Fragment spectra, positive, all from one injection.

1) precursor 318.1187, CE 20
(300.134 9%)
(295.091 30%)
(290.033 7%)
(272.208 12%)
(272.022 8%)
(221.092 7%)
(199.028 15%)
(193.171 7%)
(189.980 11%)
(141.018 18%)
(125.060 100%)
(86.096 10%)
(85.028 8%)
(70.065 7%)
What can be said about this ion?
Best ion formula, uncertain: C13H20NO8+. Estimated probability 0.79.
Peak assignments: 85.028 C4H5O2+; 125.060 C7H9O2+; 141.018 C6H5O4+
Ranked candidates for C13H16O8 [M+NH4]+: Cc1ccc(O)c(OC2OC(C(=O)O)C(O)C(O)C2O)c1, p=0.17; COc1ccc(OC2OC(C(=O)O)C(O)C(O)C2O)cc1, p=0.12; COc1ccccc1OC1OC(C(=O)O)C(O)C(O)C1O, p=0.06; 4-Methylcatechol 1-glucuronide, Cc1ccc(OC2OC(C(=O)O)C(O)C(O)C2O)c(O)c1, p=0.06; none of these, p=0.59

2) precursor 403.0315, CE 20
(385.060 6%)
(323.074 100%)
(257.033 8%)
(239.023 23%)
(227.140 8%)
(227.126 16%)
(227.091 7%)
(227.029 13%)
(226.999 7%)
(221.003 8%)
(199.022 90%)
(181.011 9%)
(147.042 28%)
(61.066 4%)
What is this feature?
Neutral losses: SO3 to 323.074. Formula candidates: C13H16NaO11S+ (58% of fragment height). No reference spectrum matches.

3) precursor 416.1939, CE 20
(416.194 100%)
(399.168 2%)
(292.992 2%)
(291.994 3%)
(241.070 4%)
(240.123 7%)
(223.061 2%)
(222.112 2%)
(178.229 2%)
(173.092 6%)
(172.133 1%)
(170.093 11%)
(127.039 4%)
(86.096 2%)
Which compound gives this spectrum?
Neutral losses: NH3 to 399.168. Low-mass fragments fit 173.092 C7H13N2O3+, 172.133 C9H18NO2+, 170.093 C7H12N3O2+, 127.039 C6H7O3+, 86.096 C5H12N+. No confident formula. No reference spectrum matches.

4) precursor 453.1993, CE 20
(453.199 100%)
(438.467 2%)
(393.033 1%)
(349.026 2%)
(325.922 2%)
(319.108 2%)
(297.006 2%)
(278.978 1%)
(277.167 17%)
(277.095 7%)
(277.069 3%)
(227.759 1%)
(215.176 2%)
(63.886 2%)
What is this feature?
Likely formula C20H28N4O8 ([M+H]+, ion C20H29N4O8+). This scan alone may not settle the call. Estimated probability 0.80.
Peak assignments: 215.176 C11H23N2O2+; 277.069 C12H11N3O5+•; 277.095 C14H15NO5+•; 277.167 C14H21N4O2+; 319.108 C19H15N2O3+; 453.199 precursor
Ranked candidates for C20H28N4O8 [M+H]+: N=C(N)NCCCCNC(=O)C=Cc1ccc(OC2OC(C(=O)O)C(O)C(O)C2O)cc1 (in silico), p=0.11; none of these, p=0.89

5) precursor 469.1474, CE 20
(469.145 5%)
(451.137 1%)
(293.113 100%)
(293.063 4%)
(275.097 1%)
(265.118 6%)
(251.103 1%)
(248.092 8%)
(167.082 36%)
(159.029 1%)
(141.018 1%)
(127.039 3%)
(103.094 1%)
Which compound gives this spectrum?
Low-mass fragments fit 167.082 C8H11N2O2+. Formula candidates: C21H21N6O7+ (90% of fragment height). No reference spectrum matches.

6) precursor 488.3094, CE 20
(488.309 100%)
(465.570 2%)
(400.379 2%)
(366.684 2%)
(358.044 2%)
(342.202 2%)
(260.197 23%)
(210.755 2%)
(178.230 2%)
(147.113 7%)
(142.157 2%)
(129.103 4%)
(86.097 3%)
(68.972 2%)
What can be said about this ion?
Low-mass fragments fit 147.113 C6H15N2O2+, 129.103 C6H13N2O+, 86.097 C5H12N+. No confident formula. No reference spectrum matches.

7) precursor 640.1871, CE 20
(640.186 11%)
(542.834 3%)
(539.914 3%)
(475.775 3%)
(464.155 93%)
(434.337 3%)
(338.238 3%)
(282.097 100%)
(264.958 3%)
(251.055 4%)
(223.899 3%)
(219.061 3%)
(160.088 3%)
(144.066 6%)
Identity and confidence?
Likely formula C28H33NO16 ([M+H]+, ion C28H34NO16+). Estimated probability 0.83.
Peak assignments: 144.066 C6H10NO3+; 251.055 C12H11O6+; 282.097 C13H16NO6+; 464.155 C22H26NO10+; 640.186 precursor

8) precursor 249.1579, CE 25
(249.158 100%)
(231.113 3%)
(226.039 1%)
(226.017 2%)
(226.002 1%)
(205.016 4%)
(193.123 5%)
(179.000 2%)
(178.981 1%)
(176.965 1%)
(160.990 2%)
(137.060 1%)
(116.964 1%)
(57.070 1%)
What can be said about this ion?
Low-mass fragments fit 57.070 C4H9+. No confident formula. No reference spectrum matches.

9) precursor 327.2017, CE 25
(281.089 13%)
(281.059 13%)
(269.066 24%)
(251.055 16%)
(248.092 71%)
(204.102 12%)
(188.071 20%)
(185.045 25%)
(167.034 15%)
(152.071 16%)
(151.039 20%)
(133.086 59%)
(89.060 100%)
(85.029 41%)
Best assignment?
[M+H]+ of C14H30O8; best candidate, uncertain: heptaethylene glycol, OCCOCCOCCOCCOCCOCCOCCO.

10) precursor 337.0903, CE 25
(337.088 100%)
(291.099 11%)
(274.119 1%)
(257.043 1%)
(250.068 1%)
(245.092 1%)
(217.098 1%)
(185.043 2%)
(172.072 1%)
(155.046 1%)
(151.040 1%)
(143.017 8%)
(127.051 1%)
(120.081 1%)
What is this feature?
Low-mass fragments fit 172.072 C6H10N3O3+, 155.046 C6H7N2O3+, 127.051 C5H7N2O2+, 120.081 C8H10N+. No confident formula. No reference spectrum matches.

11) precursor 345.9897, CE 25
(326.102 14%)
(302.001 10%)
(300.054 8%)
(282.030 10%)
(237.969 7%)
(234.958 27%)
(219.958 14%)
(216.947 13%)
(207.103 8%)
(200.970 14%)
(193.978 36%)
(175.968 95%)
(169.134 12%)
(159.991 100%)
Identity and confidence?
Neutral losses: C5H7NO3 to 216.947. Formula candidates: C11H9ClN3O6S+ (64% of fragment height). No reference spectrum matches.

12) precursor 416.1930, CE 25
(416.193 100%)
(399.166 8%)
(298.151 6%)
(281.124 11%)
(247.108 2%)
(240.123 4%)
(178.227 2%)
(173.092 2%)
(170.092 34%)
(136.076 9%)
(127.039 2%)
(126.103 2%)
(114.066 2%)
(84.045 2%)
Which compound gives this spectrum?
Neutral losses: NH3 to 399.166. Low-mass fragments fit 173.092 C7H13N2O3+, 170.092 C7H12N3O2+, 136.076 C8H10NO+, 127.039 C6H7O3+, 126.103 C6H12N3+, 114.066 C4H8N3O+, 84.045 C4H6NO+. Formula candidates: C20H26N5O5+ (93% of fragment height). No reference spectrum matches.

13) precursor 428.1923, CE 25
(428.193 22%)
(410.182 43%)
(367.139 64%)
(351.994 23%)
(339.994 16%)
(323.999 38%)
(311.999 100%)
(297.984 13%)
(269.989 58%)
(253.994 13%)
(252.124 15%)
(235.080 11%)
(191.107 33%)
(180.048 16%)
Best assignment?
Best ion formula, uncertain: C20H30NO9+. Much of the strong signal is not assigned to this ion.

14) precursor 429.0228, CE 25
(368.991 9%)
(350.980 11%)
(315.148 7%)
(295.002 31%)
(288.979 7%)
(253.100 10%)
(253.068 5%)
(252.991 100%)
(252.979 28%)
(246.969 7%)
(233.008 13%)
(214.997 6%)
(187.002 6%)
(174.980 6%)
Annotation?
Reads as inorganic or metal-containing ion. This scan alone may not settle the call. Estimated probability 0.78.

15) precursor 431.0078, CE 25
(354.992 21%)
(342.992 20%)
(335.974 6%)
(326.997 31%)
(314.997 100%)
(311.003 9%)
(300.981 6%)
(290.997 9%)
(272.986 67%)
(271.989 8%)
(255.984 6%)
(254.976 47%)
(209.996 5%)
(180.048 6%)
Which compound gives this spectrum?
Reads as inorganic or metal-containing ion. This scan alone may not settle the call. Estimated probability 0.78.

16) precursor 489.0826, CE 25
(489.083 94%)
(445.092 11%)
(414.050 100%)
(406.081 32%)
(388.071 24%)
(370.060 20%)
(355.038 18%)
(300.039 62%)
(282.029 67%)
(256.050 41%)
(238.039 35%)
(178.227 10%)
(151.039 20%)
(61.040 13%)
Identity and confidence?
Neutral losses: CO2 to 445.092, C2H5NO2 to 414.050. No confident formula. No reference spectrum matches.

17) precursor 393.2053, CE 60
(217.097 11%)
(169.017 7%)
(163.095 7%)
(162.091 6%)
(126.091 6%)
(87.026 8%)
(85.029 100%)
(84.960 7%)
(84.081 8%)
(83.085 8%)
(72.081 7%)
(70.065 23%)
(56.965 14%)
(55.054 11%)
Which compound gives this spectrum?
Low-mass fragments fit 126.091 C7H12NO+, 85.029 C4H5O2+, 84.081 C5H10N+, 83.085 C6H11+, 72.081 C4H10N+, 70.065 C4H8N+, 55.054 C4H7+. No confident formula. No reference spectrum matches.

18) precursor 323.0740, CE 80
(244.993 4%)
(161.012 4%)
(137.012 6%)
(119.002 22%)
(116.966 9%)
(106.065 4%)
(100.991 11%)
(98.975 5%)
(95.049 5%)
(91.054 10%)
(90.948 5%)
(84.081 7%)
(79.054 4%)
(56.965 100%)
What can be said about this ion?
The ion is C13H16NaO8+. This ion alone may not settle the call. Much of the strong signal is not assigned to this ion.

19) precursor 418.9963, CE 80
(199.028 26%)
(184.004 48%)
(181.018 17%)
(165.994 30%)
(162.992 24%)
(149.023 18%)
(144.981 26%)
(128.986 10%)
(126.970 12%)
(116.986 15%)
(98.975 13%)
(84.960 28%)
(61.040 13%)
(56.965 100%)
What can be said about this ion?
No confident formula. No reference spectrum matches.

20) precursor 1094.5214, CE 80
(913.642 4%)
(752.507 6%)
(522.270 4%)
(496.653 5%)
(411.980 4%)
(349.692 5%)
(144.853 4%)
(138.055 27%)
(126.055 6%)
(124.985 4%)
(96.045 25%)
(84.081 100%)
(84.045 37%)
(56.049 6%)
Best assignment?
Low-mass fragments fit 138.055 C7H8NO2+, 126.055 C6H8NO2+, 96.045 C5H6NO+, 84.081 C5H10N+, 84.045 C4H6NO+, 56.049 C3H6N+. No confident formula. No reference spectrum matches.

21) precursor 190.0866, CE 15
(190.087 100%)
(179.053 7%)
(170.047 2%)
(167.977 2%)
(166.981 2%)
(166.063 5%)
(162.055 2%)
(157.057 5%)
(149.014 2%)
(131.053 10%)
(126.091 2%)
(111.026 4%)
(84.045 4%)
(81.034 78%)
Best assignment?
Best ion formula, uncertain: C11H12NO2+. Estimated probability 0.80.
Peak assignments: 81.034 C5H5O+; 84.045 C4H6NO+; 190.087 precursor

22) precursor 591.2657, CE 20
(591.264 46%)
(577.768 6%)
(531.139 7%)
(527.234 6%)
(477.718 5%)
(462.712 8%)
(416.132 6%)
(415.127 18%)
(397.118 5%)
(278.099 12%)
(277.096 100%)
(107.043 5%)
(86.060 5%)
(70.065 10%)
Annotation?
Low-mass fragments fit 86.060 C4H8NO+, 70.065 C4H8N+. No confident formula. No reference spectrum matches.

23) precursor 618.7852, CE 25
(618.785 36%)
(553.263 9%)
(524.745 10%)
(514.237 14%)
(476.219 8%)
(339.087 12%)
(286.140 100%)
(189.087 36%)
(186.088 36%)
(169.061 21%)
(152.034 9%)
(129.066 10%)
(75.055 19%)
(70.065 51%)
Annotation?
Low-mass fragments fit 169.061 C7H9N2O3+, 129.066 C5H9N2O2+, 75.055 C2H7N2O+, 70.065 C4H8N+. No confident formula. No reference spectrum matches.

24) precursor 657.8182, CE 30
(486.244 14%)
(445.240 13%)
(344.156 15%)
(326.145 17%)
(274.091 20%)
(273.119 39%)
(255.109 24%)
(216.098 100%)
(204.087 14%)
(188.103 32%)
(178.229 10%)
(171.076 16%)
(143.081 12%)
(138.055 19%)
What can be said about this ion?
Low-mass fragments fit 171.076 C7H11N2O3+, 138.055 C7H8NO2+. No confident formula. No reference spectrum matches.

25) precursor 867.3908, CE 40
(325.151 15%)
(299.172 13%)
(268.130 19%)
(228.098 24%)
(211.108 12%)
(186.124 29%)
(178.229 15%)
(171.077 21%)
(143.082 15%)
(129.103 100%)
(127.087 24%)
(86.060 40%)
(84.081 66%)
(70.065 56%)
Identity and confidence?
Low-mass fragments fit 171.077 C7H11N2O3+, 143.082 C6H11N2O2+, 129.103 C6H13N2O+, 127.087 C6H11N2O+, 86.060 C4H8NO+, 84.081 C5H10N+, 70.065 C4H8N+. No confident formula. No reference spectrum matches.

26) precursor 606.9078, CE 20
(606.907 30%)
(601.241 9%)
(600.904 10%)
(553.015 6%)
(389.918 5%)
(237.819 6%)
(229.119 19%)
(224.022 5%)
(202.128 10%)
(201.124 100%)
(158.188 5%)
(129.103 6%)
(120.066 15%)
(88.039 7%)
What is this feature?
Low-mass fragments fit 129.103 C6H13N2O+, 120.066 C4H10NO3+, 88.039 C3H6NO2+. No confident formula. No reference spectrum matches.

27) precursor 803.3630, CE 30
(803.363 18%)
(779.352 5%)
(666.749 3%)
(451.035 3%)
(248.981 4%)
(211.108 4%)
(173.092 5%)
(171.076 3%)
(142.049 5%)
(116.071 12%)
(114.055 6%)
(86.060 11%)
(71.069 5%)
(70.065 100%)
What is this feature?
Low-mass fragments fit 173.092 C7H13N2O3+, 116.071 C5H10NO2+, 114.055 C5H8NO2+, 86.060 C4H8NO+, 70.065 C4H8N+. No confident formula. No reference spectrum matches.

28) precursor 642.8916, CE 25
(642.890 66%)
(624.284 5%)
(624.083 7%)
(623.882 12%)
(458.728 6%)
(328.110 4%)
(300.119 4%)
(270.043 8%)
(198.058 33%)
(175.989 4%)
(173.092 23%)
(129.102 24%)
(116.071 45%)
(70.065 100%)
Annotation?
Low-mass fragments fit 173.092 C7H13N2O3+, 129.102 C6H13N2O+, 116.071 C5H10NO2+, 70.065 C4H8N+. No confident formula. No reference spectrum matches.

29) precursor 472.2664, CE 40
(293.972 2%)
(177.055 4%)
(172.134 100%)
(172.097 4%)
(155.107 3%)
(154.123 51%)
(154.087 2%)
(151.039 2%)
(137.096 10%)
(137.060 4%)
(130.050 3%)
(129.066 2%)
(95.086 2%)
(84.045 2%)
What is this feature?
Low-mass fragments fit 172.134 C9H18NO2+, 154.123 C9H16NO+, 137.096 C9H13O+. Formula candidates: C22H38N3O8+ (94% of fragment height). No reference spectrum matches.

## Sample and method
Organism listed for the study: Homo sapiens
Data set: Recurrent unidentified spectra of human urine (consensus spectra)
